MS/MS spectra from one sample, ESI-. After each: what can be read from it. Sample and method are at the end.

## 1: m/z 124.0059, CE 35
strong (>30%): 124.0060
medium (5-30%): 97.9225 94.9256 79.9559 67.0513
Reads as inorganic or metal-containing ion. The spectrum may be mixed. Elutes at 1536 s.

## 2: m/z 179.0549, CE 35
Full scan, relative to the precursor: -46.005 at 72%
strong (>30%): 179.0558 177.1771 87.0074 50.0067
Ion formula probably C6H11O6-. Elutes at 1600 s.

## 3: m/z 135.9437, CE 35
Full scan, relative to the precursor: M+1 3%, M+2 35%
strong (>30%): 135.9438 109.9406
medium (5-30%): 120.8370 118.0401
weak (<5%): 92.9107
Reads as inorganic or metal-containing ion. Elutes at 1623 s.

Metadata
Organism: Mus musculus
MS platform: Thermo Q Exactive Orbitrap
Preparation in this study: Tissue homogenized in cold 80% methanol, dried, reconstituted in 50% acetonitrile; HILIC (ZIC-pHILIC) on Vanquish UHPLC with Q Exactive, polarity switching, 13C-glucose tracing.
Run details: material: placenta; genotype: wild type; method: HILIC, polarity switching, 13C-glucose tracing; chromatography: HILIC; SeQuant ZIC-HILIC (150 x 2.1mm,5um)
Dataset: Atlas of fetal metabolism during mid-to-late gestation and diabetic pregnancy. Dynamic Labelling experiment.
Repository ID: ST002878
